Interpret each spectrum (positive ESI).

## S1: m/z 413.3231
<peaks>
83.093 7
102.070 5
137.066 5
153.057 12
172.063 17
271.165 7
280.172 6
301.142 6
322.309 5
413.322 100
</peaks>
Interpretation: No formula scored well. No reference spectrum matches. It comes off at 8.7 min.

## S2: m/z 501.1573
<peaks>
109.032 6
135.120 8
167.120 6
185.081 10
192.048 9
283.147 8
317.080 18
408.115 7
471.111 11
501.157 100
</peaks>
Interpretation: Best ion formula, uncertain: C20H30NaO13+. The call may need more than this one scan. It comes off at 3.3 min.

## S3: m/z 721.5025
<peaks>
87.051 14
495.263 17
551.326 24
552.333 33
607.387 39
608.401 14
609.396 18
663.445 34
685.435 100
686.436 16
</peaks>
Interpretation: Best ion formula, uncertain: C44H70N2O4P+. Another ion of the same compound would help confirm this. It comes off at 10.5 min.

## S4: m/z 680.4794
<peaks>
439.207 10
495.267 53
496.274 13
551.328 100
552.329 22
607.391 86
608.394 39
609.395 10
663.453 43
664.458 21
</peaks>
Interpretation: Likely Tris(2,4-di-tert-butylphenyl)phosphate, CC(C)(C)c1ccc(OP(=O)(Oc2ccc(C(C)(C)C)cc2C(C)(C)C)Oc2ccc(C(C)(C)C)cc2C(C)(C)C)c(C(C)(C)C)c1 (C42H63O4P, [M+NH4]+). Likely class: Organic phosphoric acids and derivatives. Estimated probability 0.72. It comes off at 10.6 min.
Peak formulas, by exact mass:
495.267 C30H40O4P+
496.274 C30H41O4P+•
551.328 C34H48O4P+
607.391 C38H56O4P+
663.453 C42H64O4P+
Chance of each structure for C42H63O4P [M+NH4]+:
Tris(2,4-di-tert-butylphenyl)phosphate, CC(C)(C)c1ccc(OP(=O)(Oc2ccc(C(C)(C)C)cc2C(C)(C)C)Oc2ccc(C(C)(C)C)cc2C(C)(C)C)c(C(C)(C)C)c1 (0.72)
other (0.28)

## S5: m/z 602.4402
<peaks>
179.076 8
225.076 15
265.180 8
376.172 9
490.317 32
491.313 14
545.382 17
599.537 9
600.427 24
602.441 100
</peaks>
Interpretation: Formula candidates: C36H60NO6+, score 0.34. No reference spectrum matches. It comes off at 10.5 min.

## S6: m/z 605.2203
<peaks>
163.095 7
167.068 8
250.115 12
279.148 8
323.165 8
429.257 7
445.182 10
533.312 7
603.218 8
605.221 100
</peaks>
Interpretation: Best ion formula, uncertain: C28H38NaO13+. Another ion of the same compound would help confirm this. It comes off at 3.6 min.

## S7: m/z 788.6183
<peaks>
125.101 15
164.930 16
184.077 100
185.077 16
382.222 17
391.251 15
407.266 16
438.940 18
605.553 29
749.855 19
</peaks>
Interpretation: Best ion formula, uncertain: C44H87NO8P+. A better scan would help confirm this. It comes off at 8.4 min.

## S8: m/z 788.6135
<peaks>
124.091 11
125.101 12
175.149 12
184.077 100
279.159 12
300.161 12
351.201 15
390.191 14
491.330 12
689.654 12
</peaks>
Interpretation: Best ion formula, uncertain: C44H87NO8P+. It comes off at 9.5 min.

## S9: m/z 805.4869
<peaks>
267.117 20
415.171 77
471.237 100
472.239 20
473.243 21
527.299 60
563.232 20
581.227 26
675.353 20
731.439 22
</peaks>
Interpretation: No formula scored well. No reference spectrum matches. It comes off at 10.3 min.

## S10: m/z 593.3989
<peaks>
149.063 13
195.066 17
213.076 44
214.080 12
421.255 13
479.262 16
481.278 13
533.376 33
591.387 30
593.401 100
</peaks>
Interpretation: [M+Na]+ of C32H58O8; best candidate, uncertain: tris(2-ethylhexyl) 2-acetyloxypropane-1,2,3-tricarboxylate, CCCCC(CC)COC(=O)CC(CC(=O)OCC(CC)CCCC)(OC(C)=O)C(=O)OCC(CC)CCCC. It comes off at 10.3 min.

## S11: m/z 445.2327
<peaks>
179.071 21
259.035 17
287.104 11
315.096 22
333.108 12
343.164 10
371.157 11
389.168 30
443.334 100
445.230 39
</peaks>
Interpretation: Best ion formula, uncertain: C20H39NaO7P+. It comes off at 8.0 min.

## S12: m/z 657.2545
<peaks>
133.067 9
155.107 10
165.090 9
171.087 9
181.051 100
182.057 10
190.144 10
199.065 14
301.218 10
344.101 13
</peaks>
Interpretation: Small ions: 171.087 C6H11N4O2+, 155.107 C9H15O2+. No formula scored well. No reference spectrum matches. It comes off at 4.6 min.

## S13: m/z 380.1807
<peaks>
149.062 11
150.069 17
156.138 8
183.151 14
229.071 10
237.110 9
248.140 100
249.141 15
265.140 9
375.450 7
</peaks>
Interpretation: Likely formula C18H25N3O6 ([M+H]+, ion C18H26N3O6+). Estimated probability 0.78. It comes off at 4.0 min.
Peak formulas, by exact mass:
156.138 C9H18NO+
229.071 C10H13O6+
248.140 C13H18N3O2+
265.140 C10H21N2O6+

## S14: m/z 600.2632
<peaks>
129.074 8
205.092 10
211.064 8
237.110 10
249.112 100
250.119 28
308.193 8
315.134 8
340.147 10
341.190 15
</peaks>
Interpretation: Likely formula C28H38O13 ([M+NH4]+, ion C28H42NO13+). Likely class: Lignan glycosides. Estimated probability 0.89. It comes off at 3.7 min.
Peak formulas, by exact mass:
249.112 C14H17O4+
250.119 C14H18O4+•
341.190 C25H25O+
Chance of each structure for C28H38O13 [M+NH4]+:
Lyoniresinol 9'-glucoside, COc1cc(C2c3c(cc(OC)c(O)c3OC)CC(CO)C2COC2OC(CO)C(O)C(O)C2O)cc(OC)c1O (0.30)
other (0.70)

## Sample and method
Organism or sample type: Mus musculus
Acquired on: maXis
This injection: a blank or control run
This injection: extract: methanol-water (7:3); material: duodenum tissue; method: C18 reverse phase, ESI positive, maXis impact HD
Dataset: GF vs. SPF Mouse Duodenum
